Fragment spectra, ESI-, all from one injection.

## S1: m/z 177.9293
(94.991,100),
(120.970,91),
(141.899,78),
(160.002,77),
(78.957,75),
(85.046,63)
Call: Reads as inorganic or metal-containing ion. This scan alone may not settle the call. RT = 18.8 min Energy setting: 35.

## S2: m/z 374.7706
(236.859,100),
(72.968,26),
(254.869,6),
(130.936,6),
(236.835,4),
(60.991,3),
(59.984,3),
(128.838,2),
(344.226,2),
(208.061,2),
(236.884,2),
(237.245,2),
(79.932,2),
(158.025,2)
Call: Reads as inorganic or metal-containing ion. RT = 19.5 min Energy setting: 35.

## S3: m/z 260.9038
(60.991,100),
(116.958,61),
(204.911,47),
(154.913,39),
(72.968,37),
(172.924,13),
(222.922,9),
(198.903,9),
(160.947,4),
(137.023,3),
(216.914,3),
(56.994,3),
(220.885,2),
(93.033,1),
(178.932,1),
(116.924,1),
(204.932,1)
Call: Reads as inorganic or metal-containing ion. RT = 18.9 min Energy setting: 35.

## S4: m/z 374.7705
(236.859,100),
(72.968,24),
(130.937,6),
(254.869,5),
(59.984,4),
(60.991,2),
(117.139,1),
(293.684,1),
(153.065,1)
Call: Reads as inorganic or metal-containing ion. RT = 19.1 min Energy setting: 35.

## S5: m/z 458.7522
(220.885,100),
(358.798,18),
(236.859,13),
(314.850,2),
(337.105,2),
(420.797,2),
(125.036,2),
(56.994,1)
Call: Reads as inorganic or metal-containing ion. RT = 19.0 min Energy setting: 35.

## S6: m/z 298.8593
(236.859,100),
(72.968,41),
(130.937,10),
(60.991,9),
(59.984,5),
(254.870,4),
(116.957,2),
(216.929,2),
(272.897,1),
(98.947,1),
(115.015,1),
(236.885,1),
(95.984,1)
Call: Reads as inorganic or metal-containing ion. RT = 18.7 min Energy setting: 35.

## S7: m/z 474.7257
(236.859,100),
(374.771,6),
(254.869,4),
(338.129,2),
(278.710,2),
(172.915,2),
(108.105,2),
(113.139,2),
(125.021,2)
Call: Reads as inorganic or metal-containing ion. This scan alone may not settle the call. RT = 18.9 min Energy setting: 35.

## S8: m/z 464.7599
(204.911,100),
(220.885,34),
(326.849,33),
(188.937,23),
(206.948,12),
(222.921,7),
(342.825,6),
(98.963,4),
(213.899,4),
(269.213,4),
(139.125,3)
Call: Reads as inorganic or metal-containing ion. RT = 18.7 min Energy setting: 35.

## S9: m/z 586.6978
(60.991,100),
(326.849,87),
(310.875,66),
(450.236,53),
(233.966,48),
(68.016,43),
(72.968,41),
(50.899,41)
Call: Reads as inorganic or metal-containing ion. RT = 18.8 min Energy setting: 35.

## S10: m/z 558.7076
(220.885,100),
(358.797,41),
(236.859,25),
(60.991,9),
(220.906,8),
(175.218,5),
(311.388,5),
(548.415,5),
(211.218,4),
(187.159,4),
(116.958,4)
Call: Reads as inorganic or metal-containing ion. RT = 19.0 min Energy setting: 35.

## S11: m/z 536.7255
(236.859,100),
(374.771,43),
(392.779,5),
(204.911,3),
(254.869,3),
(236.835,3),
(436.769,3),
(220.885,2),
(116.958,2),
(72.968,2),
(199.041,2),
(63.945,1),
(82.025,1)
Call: Reads as inorganic or metal-containing ion. RT = 18.9 min Energy setting: 35.

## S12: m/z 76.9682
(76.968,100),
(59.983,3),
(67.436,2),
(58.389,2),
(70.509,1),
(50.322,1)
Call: Reads as inorganic or metal-containing ion. This scan alone may not settle the call. RT = 19.2 min Energy setting: 35.

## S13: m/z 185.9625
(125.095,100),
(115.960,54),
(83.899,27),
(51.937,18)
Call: Reads as inorganic or metal-containing ion. RT = 19.1 min Energy setting: 35.

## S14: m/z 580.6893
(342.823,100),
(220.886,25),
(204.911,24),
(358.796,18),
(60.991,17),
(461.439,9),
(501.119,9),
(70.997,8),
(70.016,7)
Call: Reads as inorganic or metal-containing ion. RT = 18.8 min Energy setting: 35.

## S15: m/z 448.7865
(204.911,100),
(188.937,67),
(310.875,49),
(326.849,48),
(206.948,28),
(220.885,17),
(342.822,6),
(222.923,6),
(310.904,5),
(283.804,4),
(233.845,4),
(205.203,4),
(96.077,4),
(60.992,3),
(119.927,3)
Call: Reads as inorganic or metal-containing ion. RT = 18.7 min Energy setting: 35.

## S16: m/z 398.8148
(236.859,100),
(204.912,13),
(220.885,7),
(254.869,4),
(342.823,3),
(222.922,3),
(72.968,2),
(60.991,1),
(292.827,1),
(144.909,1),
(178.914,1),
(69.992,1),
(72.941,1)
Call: Reads as inorganic or metal-containing ion. RT = 19.4 min Energy setting: 35.

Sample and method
Organism or sample type: Mus musculus
Acquired on: Thermo Q Exactive Orbitrap
Study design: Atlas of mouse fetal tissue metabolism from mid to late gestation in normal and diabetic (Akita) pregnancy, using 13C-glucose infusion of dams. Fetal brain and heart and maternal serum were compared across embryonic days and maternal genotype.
Treatment: 13C-glucose infusion of dam for 3 hours
Genotype: Akita diabetic dam
Time: embryonic day 15
Material: fetal brain
Health: diabetic pregnancy (hyperglycemic)
Dataset: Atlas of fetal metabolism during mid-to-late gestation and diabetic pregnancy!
